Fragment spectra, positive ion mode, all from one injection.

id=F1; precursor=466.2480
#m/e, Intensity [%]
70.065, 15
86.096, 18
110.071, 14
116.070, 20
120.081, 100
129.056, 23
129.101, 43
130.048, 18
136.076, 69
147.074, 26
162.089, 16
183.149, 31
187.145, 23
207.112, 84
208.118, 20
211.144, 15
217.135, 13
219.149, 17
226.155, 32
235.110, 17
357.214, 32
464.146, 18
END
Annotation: Fragments with one fitting formula: 136.076 C8H10NO+, 120.081 C8H10N+, 110.071 C5H8N3+, 86.096 C5H12N+, 70.065 C4H8N+. RT 3.4 min.

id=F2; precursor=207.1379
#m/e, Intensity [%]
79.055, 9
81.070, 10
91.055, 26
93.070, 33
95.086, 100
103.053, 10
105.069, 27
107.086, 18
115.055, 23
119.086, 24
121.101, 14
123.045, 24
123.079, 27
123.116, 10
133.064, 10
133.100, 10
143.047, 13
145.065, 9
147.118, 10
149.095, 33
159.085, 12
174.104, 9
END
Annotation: Ion C13H19O2+, likely [M+H]+ of C13H18O2; structure open. RT 3.4 min.
Peaks: 149.095 C10H13O+ (loss of C3H6O); 145.065 C10H9O+ (loss of C3H10O); 133.064 C9H9O+ (loss of C4H10O); 123.116 C9H15+ (loss of C4H4O2); 123.079 C8H11O+ (loss of C5H8O); 121.101 C9H13+ (loss of C4H6O2); 119.086 C9H11+ (loss of C4H8O2); 107.086 C8H11+ (loss of C5H8O2); 105.069 C8H9+ (loss of C5H10O2); 103.053 C8H7+ (loss of C5H12O2); 95.086 C7H11+ (loss of C6H8O2); 93.070 C7H9+ (loss of C6H10O2); 91.055 C7H7+ (loss of C6H12O2); 81.070 C6H9+ (loss of C7H10O2)
Ranked candidates for C13H18O2 [M+H]+: 4-Oxo-b-ionone, CC(=O)C=CC1=C(C)C(=O)CCC1(C)C: 0.06; 3,5,5-trimethyl-4-[(E)-3-oxobut-1-enyl]cyclohex-3-en-1-one, CC(=O)C=CC1=C(C)CC(=O)CC1(C)C: 0.04; none of these: 0.90

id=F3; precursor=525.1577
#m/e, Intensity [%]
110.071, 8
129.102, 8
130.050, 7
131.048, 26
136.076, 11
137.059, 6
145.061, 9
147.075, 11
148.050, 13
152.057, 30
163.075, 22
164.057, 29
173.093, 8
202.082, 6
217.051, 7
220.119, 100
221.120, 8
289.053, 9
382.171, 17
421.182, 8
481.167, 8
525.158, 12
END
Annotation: Best ion formula, uncertain: C22H30NaO13+. Another ion of the same compound would help confirm this. Much of the strong signal is not assigned to this ion. RT 3.4 min.

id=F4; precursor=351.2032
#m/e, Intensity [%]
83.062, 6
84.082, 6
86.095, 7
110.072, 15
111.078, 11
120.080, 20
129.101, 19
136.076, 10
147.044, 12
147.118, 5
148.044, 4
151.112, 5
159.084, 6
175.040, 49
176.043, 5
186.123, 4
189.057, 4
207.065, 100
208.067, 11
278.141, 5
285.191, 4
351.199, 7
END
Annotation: Ion C17H27N4O4+, likely [M+H]+ of C17H26N4O4; structure open. Likely class: Cinnamic acids and derivatives. This scan alone may not settle the call. RT 3.4 min.
Peaks: 351.199 C17H27N4O4+ precursor; 207.065 C11H11O4+ (loss of C6H16N4); 175.040 C10H7O3+ (loss of C7H20N4O); 151.112 C10H15O+; 147.118 C11H15+; 147.044 C9H7O2+; 136.076 C8H10NO+; 129.101 C6H13N2O+; 110.072 C5H8N3+

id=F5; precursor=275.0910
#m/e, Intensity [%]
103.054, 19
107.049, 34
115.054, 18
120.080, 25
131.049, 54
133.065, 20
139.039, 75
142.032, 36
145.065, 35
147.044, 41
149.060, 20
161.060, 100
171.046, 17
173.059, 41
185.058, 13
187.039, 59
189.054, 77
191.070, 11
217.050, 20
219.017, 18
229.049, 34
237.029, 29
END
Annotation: Losses from the precursor: C2H6O to 229.049. Fragments with one fitting formula: 115.054 C9H7+, 107.049 C7H7O+, 103.054 C8H7+. RT 3.5 min.

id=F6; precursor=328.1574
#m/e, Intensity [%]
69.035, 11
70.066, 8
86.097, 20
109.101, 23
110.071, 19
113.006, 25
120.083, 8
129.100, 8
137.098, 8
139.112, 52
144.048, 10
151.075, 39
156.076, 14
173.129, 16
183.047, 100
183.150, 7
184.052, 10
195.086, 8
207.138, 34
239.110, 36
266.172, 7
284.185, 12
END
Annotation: Best ion formula, uncertain: C16H26NO4S+. RT 3.5 min.
Peaks: 284.185 C15H26NO4+ (loss of CS); 239.110 C13H19O2S+ (loss of C3H7NO2); 207.138 C13H19O2+ (loss of C3H7NO2S); 183.047 C9H11O2S+ (loss of C7H15NO2); 151.075 C9H11O2+ (loss of C7H15NO2S); 144.048 C6H10NOS+ (loss of C10H16O3); 139.112 C9H15O+ (loss of C7H11NO3S); 113.006 C5H5OS+; 109.101 C8H13+; 86.097 C5H12N+

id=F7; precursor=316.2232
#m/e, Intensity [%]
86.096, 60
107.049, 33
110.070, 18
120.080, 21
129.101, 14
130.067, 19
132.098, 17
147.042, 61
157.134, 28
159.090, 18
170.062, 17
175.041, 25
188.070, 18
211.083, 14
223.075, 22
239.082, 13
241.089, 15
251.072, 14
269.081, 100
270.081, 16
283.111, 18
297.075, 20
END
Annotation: Best ion formula, uncertain: C15H30N3O4+. This scan alone may not settle the call. RT 3.5 min.

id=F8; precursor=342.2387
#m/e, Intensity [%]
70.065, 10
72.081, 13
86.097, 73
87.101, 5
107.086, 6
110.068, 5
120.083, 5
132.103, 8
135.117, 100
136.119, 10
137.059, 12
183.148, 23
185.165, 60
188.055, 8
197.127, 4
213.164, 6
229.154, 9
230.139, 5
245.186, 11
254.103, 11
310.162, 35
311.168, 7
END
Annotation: Best ion formula, uncertain: C17H32N3O4+. RT 3.6 min.
Peaks: 245.186 C12H25N2O3+ (loss of C5H7NO); 229.154 C11H21N2O3+ (loss of C6H11NO); 213.164 C16H21+ (loss of CH11N3O4); 197.127 C10H17N2O2+ (loss of C7H15NO2); 185.165 C10H21N2O+ (loss of C7H11NO3); 183.148 C10H19N2O+ (loss of C7H13NO3); 137.059 C8H9O2+; 135.117 C10H15+; 107.086 C8H11+; 86.097 C5H12N+; 72.081 C4H10N+; 70.065 C4H8N+

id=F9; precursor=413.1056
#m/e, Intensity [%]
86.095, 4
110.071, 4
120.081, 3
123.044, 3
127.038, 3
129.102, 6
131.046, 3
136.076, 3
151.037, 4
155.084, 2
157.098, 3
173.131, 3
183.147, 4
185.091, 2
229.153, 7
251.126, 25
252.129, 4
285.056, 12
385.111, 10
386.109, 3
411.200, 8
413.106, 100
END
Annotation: Losses from the precursor: CO to 385.111. Fragments with one fitting formula: 129.102 C6H13N2O+, 123.044 C7H7O2+, 110.071 C5H8N3+. RT 3.6 min.

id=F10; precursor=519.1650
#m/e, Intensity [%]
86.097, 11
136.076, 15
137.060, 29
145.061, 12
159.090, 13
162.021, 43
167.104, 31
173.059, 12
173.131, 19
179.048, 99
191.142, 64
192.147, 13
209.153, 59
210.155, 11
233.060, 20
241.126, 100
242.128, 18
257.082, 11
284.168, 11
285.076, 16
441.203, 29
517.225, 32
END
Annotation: Fragments with one fitting formula: 137.060 C8H9O2+, 86.097 C5H12N+. RT 3.6 min.

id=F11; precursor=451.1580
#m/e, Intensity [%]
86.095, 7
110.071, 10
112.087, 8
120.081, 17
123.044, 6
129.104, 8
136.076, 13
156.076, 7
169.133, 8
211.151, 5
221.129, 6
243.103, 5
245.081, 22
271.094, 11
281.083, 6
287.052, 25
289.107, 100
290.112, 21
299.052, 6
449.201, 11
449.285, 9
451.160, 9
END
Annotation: Losses from the precursor: C6H12O6 to 271.094. Fragments with one fitting formula: 169.133 C9H17N2O+, 136.076 C8H10NO+, 120.081 C8H10N+, 112.087 C5H10N3+, 110.071 C5H8N3+. RT 3.7 min.

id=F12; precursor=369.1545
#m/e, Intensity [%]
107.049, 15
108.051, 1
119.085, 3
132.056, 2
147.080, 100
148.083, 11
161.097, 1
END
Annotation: Best ion formula, uncertain: C18H25O8+. The call may need more than this one scan. RT 3.7 min.
Peaks: 147.080 C10H11O+; 107.049 C7H7O+

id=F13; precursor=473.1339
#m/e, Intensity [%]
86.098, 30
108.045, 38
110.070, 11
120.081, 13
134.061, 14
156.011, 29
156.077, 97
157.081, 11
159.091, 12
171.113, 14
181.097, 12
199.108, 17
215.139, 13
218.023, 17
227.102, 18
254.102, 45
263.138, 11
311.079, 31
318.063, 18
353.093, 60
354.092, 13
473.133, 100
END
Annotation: Ion C18H25N4O9S+, likely [M+H]+ of C18H24N4O9S; structure open. RT 3.7 min.
Peaks: 473.133 C18H25N4O9S+ precursor; 354.092 C14H16N3O8+ (loss of C4H9NOS); 353.093 C16H19NO6S+•; 318.063 C12H16NO7S+ (loss of C6H9N3O2); 311.079 C11H19O8S+ (loss of C7H6N4O); 263.138 C14H19N2O3+; 254.102 C12H16NO5+; 227.102 C10H15N2O4+; 215.139 C10H19N2O3+; 199.108 C9H15N2O3+; 181.097 C9H13N2O2+; 171.113 C8H15N2O2+; 159.091 C10H11N2+; 156.077 C6H10N3O2+; 156.011 C6H6NO2S+; 120.081 C8H10N+; 110.070 C5H8N3+; 108.045 C6H6NO+

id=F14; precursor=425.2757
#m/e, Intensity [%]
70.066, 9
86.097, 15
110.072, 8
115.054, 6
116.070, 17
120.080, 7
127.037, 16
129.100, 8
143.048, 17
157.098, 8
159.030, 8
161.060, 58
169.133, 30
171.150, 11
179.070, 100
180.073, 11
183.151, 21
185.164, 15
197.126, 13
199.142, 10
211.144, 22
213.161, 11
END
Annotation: Ion C21H37N4O5+, likely [M+H]+ of C21H36N4O5; structure open. This scan alone may not settle the call. RT 3.7 min.
Peaks: 211.144 C11H19N2O2+; 185.164 C10H21N2O+; 179.070 C10H11O3+; 169.133 C9H17N2O+; 161.060 C10H9O2+; 143.048 C8H5N3+•; 127.037 C4H5N3O2+•; 120.080 C8H10N+; 116.070 C5H10NO2+; 115.054 C9H7+; 110.072 C5H8N3+; 86.097 C5H12N+
Ranked candidates for C21H36N4O5 [M+H]+: CC(C)CC(N)C(=O)N1CCCC1C(=O)NC(C(=O)N1CCCC1C(=O)O)C(C)C (in silico): 0.13; CCC(C)C(N)C(=O)N1CCCC1C(=O)NC(C(=O)N1CCCC1C(=O)O)C(C)C (in silico): 0.04; none of these: 0.83

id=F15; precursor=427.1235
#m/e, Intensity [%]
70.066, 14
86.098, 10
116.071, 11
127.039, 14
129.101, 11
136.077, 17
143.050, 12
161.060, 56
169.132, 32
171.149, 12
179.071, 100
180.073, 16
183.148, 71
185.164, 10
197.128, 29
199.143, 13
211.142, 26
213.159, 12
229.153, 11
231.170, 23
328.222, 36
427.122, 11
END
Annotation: Fragments with one fitting formula: 171.149 C9H19N2O+, 127.039 C6H7O3+. RT 3.7 min.

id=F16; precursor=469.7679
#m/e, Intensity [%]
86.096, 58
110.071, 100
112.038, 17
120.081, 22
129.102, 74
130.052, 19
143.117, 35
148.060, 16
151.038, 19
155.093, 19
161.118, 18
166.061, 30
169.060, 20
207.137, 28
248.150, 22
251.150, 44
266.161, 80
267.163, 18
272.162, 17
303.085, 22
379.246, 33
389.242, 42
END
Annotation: Fragments with one fitting formula: 169.060 C7H9N2O3+, 166.061 C7H8N3O2+, 155.093 C6H11N4O+, 148.060 C5H10NO4+, 143.117 C7H15N2O+, 129.102 C6H13N2O+, 120.081 C8H10N+, 110.071 C5H8N3+, 86.096 C5H12N+. RT 3.7 min.

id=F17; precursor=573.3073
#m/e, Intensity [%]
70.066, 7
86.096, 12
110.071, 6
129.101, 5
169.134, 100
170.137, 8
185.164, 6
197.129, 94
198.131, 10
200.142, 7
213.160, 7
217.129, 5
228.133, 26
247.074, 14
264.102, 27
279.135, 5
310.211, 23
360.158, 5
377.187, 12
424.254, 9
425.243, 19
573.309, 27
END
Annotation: Fragments with one fitting formula: 169.134 C9H17N2O+, 110.071 C5H8N3+, 86.096 C5H12N+. RT 3.7 min.

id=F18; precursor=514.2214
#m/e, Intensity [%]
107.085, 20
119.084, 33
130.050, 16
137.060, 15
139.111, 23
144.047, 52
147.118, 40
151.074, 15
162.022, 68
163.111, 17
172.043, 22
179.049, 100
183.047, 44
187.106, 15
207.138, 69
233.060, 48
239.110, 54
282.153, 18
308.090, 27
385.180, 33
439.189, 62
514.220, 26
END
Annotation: Ion C23H36N3O8S+, likely [M+H]+ of C23H35N3O8S; structure open. Likely class: Carboxylic acids and derivatives. RT 3.8 min.
Peaks: 514.220 C23H36N3O8S+ precursor; 439.189 C21H31N2O6S+ (loss of C2H5NO2); 385.180 C18H29N2O5S+ (loss of C5H7NO3); 308.090 C10H18N3O6S+; 282.153 C15H24NO2S+; 239.110 C13H19O2S+; 233.060 C16H9O2+; 207.138 C13H19O2+; 183.047 C9H11O2S+; 172.043 C7H10NO2S+; 163.111 C9H13N3+•; 162.022 C5H8NO3S+; 151.074 C9H11O2+; 147.118 C11H15+; 144.047 C6H10NOS+; 139.111 C9H15O+; 137.060 C8H9O2+; 130.050 C5H8NO3+; 119.084 C9H11+; 107.085 C8H11+

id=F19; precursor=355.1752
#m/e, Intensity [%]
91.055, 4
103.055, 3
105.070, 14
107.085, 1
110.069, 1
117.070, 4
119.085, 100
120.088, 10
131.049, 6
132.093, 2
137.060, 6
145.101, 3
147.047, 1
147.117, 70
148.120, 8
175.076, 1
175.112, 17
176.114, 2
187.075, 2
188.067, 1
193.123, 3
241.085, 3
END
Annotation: Tentative formulas, best first: C18H27O7+ 0.83. Top candidate: [M+H]+ of C18H26O7. Assuming C18H27O7+: fragment formulas: 175.112 C12H15O+, 147.117 C11H15+, 137.060 C8H9O2+, 131.049 C9H7O+, 119.085 C9H11+, 105.070 C8H9+, 91.055 C7H7+. Losses from the precursor: C6H12O6 to 175.112. RT 3.8 min.

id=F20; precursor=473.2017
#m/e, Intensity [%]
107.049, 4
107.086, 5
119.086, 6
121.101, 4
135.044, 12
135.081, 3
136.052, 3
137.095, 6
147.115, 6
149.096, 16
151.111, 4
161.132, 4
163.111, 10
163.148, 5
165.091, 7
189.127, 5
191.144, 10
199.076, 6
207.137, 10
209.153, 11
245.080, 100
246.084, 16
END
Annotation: Best ion formula, uncertain: C22H33O11+. RT 3.8 min.
Peaks: 245.080 C14H13O4+; 209.153 C13H21O2+; 207.137 C13H19O2+; 189.127 C13H17O+; 165.091 C10H13O2+; 163.148 C12H19+; 163.111 C11H15O+; 161.132 C12H17+; 149.096 C10H13O+; 137.095 C9H13O+; 135.044 C8H7O2+; 121.101 C9H13+; 119.086 C9H11+; 107.086 C8H11+; 107.049 C7H7O+

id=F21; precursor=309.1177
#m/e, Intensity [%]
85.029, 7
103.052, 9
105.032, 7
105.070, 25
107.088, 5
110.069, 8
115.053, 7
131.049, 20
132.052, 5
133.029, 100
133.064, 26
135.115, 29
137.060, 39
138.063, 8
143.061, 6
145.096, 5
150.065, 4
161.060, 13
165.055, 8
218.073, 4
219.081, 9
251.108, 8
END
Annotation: Fragments with one fitting formula: 105.070 C8H9+, 85.029 C4H5O2+. RT 3.8 min.

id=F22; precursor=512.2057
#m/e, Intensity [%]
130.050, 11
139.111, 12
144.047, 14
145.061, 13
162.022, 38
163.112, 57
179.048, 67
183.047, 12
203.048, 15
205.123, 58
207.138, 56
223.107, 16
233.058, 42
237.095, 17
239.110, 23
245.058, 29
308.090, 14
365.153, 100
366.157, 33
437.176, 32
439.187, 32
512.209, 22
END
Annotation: Ion C23H34N3O8S+, likely [M+H]+ of C23H33N3O8S; structure open. Likely class: Carboxylic acids and derivatives. RT 3.8 min.
Peaks: 512.209 C23H34N3O8S+ precursor; 365.153 C18H25N2O4S+ (loss of C5H9NO4); 308.090 C10H18N3O6S+; 245.058 C9H13N2O4S+; 239.110 C13H19O2S+; 237.095 C13H17O2S+; 223.107 C11H15N2O3+; 207.138 C13H19O2+; 205.123 C13H17O2+; 183.047 C9H11O2S+; 163.112 C11H15O+; 162.022 C5H8NO3S+; 145.061 C5H9N2O3+; 144.047 C6H10NOS+; 130.050 C5H8NO3+
Ranked candidates for C23H33N3O8S [M+H]+: CCCC(SCC(NC(=O)CCC(N)C(=O)O)C(=O)NCC(=O)O)C1(C)OC(=O)C2=C1CCC=C2: 0.15; CC(C)(C)c1ccc(C(CC(=O)O)SCC(NC(=O)CCC(N)C(=O)O)C(=O)NCC(=O)O)cc1 (in silico): 0.05; none of these: 0.80

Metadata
Source given for the study: food metagenome
MS platform: maXis
Run details: material: Frederick (purple) passion fruit; method: dilution 1x
Project: GFOP - subsets - Qemistree
MassIVE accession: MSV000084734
